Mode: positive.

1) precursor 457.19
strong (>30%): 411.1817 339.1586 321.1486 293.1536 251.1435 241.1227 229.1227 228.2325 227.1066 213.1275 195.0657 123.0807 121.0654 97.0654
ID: Small ions: 123.0807 C8H11O+, 121.0654 C8H9O+, 97.0654 C6H9O+. Retention time: 2897 s.

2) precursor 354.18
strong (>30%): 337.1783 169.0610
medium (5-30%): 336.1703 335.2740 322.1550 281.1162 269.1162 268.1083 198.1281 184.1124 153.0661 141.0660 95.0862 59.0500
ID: Small ions: 169.0610 C7H9N2O3+, 153.0661 C7H9N2O2+, 141.0660 C6H9N2O2+, 95.0862 C7H11+. Retention time: 2897 s.

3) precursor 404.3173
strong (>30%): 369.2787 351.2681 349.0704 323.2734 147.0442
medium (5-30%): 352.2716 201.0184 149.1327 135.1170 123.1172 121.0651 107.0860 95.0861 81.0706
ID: Small ions: 149.1327 C11H17+, 135.1170 C10H15+, 123.1172 C9H15+, 121.0651 C8H9O+, 107.0860 C8H11+, 95.0861 C7H11+. Retention time: 2897 s.

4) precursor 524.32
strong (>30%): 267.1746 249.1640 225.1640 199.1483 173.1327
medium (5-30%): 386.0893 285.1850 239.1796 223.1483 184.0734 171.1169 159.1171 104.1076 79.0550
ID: Small ions: 173.1327 C13H17+, 171.1169 C13H15+, 159.1171 C12H15+, 104.1076 C5H14NO+. Retention time: 2898 s.

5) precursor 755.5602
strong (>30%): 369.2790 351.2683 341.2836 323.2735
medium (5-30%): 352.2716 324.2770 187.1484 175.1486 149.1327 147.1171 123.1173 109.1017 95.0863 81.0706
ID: Small ions: 149.1327 C11H17+, 147.1171 C11H15+, 123.1173 C9H15+, 109.1017 C8H13+. Retention time: 2898 s.

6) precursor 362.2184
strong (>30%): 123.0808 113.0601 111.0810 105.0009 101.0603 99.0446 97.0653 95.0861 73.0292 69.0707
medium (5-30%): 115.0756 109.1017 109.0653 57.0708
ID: Small ions: 123.0808 C8H11O+, 115.0756 C6H11O2+, 113.0601 C6H9O2+, 111.0810 C7H11O+, 109.1017 C8H13+, 109.0653 C7H9O+, 101.0603 C5H9O2+, 99.0446 C5H7O2+, 97.0653 C6H9O+, 95.0861 C7H11+. Retention time: 2898 s.

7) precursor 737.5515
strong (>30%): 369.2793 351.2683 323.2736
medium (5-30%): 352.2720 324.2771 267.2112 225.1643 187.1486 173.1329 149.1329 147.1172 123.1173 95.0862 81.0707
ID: Small ions: 173.1329 C13H17+, 149.1329 C11H17+, 147.1172 C11H15+, 123.1173 C9H15+. Retention time: 2899 s.

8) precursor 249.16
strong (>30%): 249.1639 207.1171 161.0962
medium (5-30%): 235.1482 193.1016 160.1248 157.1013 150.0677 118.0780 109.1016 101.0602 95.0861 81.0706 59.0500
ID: Small ions: 161.0962 C11H13O+, 157.1013 C12H13+, 109.1016 C8H13+, 101.0602 C5H9O2+, 95.0861 C7H11+. Retention time: 2899 s.

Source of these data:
Species: Aspergillus terreus
MS platform: Q Exactive
Study design: Fungal artificial chromosome mass spectrometry (FAC-MS) study in which Aspergillus species extracts are used to detect metabolites from heterologously expressed biosynthetic gene clusters. Runs cover A. aculeatus, A. terreus and A. wentii, four each.
Dataset: FAC-MS A terreus
